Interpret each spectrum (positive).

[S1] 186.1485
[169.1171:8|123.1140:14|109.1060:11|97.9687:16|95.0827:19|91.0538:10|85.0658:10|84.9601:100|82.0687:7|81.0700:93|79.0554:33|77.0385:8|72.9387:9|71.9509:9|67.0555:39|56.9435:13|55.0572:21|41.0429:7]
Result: The ion is C10H20NO2+. This scan alone may not settle the call. Some main peaks are unassigned, so the spectrum may be mixed. Retention 3.4 min.

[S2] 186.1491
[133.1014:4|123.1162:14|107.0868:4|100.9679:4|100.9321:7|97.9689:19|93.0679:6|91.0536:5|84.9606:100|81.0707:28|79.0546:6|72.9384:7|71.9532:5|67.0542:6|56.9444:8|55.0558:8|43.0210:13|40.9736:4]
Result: The ion is C10H20NO2+. This scan alone may not settle the call. Some main peaks are unassigned, so the spectrum may be mixed. Retention 3.1 min.

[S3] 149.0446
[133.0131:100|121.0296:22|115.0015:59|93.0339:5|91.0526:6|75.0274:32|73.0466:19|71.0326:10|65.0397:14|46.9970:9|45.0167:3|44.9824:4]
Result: No formula scored well. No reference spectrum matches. Retention 3.5 min.

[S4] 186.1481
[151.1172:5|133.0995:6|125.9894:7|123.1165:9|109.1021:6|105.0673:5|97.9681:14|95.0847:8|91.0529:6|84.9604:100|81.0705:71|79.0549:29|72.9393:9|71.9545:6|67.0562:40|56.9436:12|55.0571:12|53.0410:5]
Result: Ion formula probably C10H20NO2+. This scan alone may not settle the call. Some main peaks are unassigned, so the spectrum may be mixed. Retention 3.4 min.

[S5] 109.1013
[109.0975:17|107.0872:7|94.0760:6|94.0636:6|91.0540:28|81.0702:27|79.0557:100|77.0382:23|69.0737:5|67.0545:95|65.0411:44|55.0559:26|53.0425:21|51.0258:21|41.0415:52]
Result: Ion formula probably C8H13+. This spectrum alone may not be enough to confirm it. Some main peaks are unassigned, so the spectrum may be mixed. Retention 3.3 min.

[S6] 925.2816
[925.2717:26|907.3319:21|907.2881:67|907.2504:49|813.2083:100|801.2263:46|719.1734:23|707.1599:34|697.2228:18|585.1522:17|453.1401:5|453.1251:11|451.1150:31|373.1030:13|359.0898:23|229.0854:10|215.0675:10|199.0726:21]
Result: Ion formula probably C56H45O13+. This scan alone may not settle the call. Retention 3.5 min.

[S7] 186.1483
[169.1199:7|133.1012:7 <C10H13+ (2 H2O + NH3 lost)>|123.1168:12 <C9H15+ (CH5NO2 lost)>|109.0994:5|100.9306:4|97.9680:9|91.0548:9 <C7H7+ (C3H13NO2 lost)>|85.0659:6|84.9601:76|81.0701:100 <C6H9+>|79.0548:32 <C6H7+>|77.0400:5|69.0698:4 <C5H9+>|67.0556:46|65.0404:7|56.9438:9|55.0561:17|41.0415:8]
Result: Ion formula probably C10H20NO2+. This scan alone may not settle the call. Retention 3.5 min.

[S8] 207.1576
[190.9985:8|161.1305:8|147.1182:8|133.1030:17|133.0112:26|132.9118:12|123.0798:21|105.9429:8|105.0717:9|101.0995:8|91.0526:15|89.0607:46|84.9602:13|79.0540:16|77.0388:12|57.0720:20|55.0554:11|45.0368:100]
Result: [M+H]+ of C10H22O4; best candidate, uncertain: Triethylene glycol monobutyl ether, CCCCOCCOCCOCCO. Some main peaks are unassigned, so the spectrum may be mixed. Retention 3.5 min.

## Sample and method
Source given for the study: unidentified soil organisms
Instrument: TripleTOF 5600
Method: positive mode, TripleTOF 5600
Material: soil
Dataset: Nitrogen deposition soil samples
Repository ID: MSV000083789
